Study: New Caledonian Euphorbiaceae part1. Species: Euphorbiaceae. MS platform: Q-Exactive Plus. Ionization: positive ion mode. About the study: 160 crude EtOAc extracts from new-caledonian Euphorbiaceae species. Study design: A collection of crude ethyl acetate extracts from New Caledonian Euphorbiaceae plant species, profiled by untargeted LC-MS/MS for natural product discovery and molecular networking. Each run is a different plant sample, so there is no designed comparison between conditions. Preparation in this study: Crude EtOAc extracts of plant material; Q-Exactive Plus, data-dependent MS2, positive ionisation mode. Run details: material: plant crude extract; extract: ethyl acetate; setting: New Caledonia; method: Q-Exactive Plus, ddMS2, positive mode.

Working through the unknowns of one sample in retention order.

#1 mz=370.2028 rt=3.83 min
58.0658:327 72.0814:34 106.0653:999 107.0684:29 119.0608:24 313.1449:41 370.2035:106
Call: Fragments with one fitting formula: 106.0653 C7H8N+, 58.0658 C3H8N+.

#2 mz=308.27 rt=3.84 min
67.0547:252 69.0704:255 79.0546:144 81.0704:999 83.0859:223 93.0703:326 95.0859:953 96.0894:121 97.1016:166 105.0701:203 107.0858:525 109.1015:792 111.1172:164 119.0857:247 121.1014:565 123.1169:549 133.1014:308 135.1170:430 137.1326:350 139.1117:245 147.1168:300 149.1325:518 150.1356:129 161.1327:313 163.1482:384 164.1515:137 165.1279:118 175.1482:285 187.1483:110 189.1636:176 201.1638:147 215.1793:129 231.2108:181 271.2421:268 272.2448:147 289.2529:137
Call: Fragments with one fitting formula: 165.1279 C11H17O+, 139.1117 C9H15O+, 137.1326 C10H17+, 119.0857 C9H11+, 111.1172 C8H15+, 109.1015 C8H13+, 107.0858 C8H11+, 105.0701 C8H9+, 97.1016 C7H13+, 95.0859 C7H11+, 93.0703 C7H9+, 83.0859 C6H11+, 81.0704 C6H9+, 79.0546 C6H7+, 69.0704 C5H9+, 67.0547 C5H7+.

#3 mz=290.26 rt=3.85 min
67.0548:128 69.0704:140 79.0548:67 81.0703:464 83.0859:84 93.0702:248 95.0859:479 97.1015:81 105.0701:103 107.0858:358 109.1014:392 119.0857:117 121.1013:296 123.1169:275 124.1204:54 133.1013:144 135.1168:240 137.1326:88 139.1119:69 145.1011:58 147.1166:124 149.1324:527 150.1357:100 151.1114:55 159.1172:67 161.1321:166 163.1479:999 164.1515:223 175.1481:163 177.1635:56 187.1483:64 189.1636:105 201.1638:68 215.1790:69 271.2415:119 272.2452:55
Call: Fragments with one fitting formula: 137.1326 C10H17+, 119.0857 C9H11+, 109.1014 C8H13+, 107.0858 C8H11+, 105.0701 C8H9+, 97.1015 C7H13+, 95.0859 C7H11+, 93.0702 C7H9+, 83.0859 C6H11+, 81.0703 C6H9+, 79.0548 C6H7+, 69.0704 C5H9+, 67.0548 C5H7+.

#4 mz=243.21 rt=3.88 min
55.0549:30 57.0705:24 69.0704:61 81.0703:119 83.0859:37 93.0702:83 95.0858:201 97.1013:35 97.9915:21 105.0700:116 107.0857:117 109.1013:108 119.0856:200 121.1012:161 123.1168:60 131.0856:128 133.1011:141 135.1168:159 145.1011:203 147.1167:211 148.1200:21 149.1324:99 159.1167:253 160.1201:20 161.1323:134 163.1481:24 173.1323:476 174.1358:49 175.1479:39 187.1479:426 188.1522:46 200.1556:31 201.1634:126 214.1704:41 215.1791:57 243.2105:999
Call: Fragments with one fitting formula: 131.0856 C10H11+, 119.0856 C9H11+, 109.1013 C8H13+, 107.0857 C8H11+, 105.0700 C8H9+, 97.1013 C7H13+, 95.0858 C7H11+, 93.0702 C7H9+, 83.0859 C6H11+, 81.0703 C6H9+, 69.0704 C5H9+, 57.0705 C4H9+, 55.0549 C4H7+.

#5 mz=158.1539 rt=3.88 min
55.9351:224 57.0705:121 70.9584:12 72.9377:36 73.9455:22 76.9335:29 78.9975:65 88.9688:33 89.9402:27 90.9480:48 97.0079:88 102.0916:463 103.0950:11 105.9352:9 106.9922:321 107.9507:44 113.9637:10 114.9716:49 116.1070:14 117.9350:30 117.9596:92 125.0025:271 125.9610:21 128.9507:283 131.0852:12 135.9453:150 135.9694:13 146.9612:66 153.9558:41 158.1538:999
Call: Fragments with one fitting formula: 102.0916 C5H12NO+, 57.0705 C4H9+.

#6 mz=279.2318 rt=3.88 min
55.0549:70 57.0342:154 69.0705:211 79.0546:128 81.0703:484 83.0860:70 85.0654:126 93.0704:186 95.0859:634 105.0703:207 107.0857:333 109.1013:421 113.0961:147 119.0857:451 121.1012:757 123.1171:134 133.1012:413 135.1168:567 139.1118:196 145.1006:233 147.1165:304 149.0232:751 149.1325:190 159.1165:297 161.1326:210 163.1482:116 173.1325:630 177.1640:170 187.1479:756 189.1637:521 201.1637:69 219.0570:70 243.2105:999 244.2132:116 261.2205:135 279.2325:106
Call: Fragments with one fitting formula: 139.1118 C9H15O+, 119.0857 C9H11+, 113.0961 C7H13O+, 109.1013 C8H13+, 107.0857 C8H11+, 105.0703 C8H9+, 95.0859 C7H11+, 93.0704 C7H9+, 85.0654 C5H9O+, 83.0860 C6H11+, 81.0703 C6H9+, 79.0546 C6H7+, 69.0705 C5H9+, 57.0342 C3H5O+, 55.0549 C4H7+.

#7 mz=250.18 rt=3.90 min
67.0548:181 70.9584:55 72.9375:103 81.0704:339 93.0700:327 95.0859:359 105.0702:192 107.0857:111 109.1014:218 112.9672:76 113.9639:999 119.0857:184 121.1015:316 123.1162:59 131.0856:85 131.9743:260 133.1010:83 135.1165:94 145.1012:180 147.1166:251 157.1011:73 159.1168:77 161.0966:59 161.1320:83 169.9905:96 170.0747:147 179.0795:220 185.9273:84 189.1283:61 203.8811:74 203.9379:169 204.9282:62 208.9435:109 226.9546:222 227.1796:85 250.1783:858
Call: Fragments with one fitting formula: 131.0856 C10H11+, 119.0857 C9H11+, 109.1014 C8H13+, 107.0857 C8H11+, 105.0702 C8H9+, 95.0859 C7H11+, 93.0700 C7H9+, 81.0704 C6H9+, 67.0548 C5H7+.

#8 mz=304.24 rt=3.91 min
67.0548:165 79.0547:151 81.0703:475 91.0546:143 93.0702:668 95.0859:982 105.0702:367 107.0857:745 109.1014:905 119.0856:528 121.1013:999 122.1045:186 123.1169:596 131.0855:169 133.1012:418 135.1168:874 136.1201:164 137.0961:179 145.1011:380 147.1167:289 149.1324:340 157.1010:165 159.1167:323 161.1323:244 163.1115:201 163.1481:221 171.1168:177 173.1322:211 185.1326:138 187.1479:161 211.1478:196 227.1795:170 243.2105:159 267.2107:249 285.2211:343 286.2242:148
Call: Fragments with one fitting formula: 171.1168 C13H15+, 157.1010 C12H13+, 137.0961 C9H13O+, 131.0855 C10H11+, 119.0856 C9H11+, 109.1014 C8H13+, 107.0857 C8H11+, 105.0702 C8H9+, 95.0859 C7H11+, 93.0702 C7H9+, 91.0546 C7H7+, 81.0703 C6H9+, 79.0547 C6H7+, 67.0548 C5H7+.

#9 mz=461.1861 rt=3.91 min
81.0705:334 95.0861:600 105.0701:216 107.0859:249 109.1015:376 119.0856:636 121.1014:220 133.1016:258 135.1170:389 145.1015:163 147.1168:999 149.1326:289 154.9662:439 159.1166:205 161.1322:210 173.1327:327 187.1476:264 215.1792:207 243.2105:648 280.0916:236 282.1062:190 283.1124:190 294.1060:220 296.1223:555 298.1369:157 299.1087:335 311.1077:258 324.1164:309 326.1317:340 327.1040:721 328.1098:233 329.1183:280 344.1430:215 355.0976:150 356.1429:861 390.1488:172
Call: Fragments with one fitting formula: 119.0856 C9H11+, 109.1015 C8H13+, 107.0859 C8H11+, 105.0701 C8H9+, 95.0861 C7H11+, 81.0705 C6H9+.

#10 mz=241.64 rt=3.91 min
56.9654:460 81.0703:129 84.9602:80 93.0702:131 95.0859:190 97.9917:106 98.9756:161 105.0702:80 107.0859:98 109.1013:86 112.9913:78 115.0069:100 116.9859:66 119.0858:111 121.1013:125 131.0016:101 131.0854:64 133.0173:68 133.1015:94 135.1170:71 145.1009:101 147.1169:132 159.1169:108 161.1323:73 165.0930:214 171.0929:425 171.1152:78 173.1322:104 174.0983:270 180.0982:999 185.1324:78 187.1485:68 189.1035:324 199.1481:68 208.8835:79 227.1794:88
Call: Unassigned.

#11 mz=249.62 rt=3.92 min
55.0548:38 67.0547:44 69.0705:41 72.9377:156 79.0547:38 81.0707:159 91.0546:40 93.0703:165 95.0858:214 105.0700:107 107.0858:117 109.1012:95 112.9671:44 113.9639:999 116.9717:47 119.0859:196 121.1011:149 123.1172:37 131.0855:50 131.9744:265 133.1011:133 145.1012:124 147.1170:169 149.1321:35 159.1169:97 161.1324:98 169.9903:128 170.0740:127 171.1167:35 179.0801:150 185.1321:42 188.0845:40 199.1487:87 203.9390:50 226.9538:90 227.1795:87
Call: Unassigned.

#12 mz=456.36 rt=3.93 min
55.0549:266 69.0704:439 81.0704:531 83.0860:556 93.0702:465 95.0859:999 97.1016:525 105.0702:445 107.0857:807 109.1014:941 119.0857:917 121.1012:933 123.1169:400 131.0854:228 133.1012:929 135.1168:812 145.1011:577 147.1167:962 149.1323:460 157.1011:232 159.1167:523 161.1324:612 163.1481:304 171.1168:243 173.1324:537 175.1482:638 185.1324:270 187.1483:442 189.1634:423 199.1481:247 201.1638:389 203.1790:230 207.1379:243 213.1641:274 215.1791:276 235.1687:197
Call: Fragments with one fitting formula: 171.1168 C13H15+, 157.1011 C12H13+, 131.0854 C10H11+, 119.0857 C9H11+, 109.1014 C8H13+, 107.0857 C8H11+, 105.0702 C8H9+, 97.1016 C7H13+, 95.0859 C7H11+, 93.0702 C7H9+, 83.0860 C6H11+, 81.0704 C6H9+, 69.0704 C5H9+, 55.0549 C4H7+.

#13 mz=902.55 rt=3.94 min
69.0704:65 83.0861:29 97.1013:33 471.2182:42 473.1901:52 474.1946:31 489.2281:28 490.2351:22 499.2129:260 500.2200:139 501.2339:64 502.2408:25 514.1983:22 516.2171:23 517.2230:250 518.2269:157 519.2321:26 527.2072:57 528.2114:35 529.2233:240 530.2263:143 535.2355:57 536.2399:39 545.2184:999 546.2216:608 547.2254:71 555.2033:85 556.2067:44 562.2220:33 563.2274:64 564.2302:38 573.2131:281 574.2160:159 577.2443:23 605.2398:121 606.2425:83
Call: Ion C55H73N4O7+, likely [M+H]+ of C55H72N4O7; structure open. What was isolated is the M+1 isotope of that ion. Confidence 0.82.

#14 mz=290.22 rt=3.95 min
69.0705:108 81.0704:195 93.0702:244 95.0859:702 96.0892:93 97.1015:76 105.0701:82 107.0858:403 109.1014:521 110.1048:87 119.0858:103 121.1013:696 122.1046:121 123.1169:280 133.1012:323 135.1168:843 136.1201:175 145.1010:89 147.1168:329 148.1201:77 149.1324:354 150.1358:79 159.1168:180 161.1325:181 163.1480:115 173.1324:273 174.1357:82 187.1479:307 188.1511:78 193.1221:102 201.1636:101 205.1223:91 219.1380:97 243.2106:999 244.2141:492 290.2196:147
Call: Tentative composition C19H29O2+. What was isolated is the M+1 isotope of that ion. Confidence 0.89.

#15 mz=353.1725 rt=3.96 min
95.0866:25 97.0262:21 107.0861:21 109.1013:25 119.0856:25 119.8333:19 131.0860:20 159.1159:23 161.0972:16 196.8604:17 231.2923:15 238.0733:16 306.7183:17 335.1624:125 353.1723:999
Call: Fragments with one fitting formula: 131.0860 C10H11+, 119.0856 C9H11+, 109.1013 C8H13+, 107.0861 C8H11+.

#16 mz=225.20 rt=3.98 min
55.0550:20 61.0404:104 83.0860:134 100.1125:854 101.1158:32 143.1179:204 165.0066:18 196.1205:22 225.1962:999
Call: Unassigned.
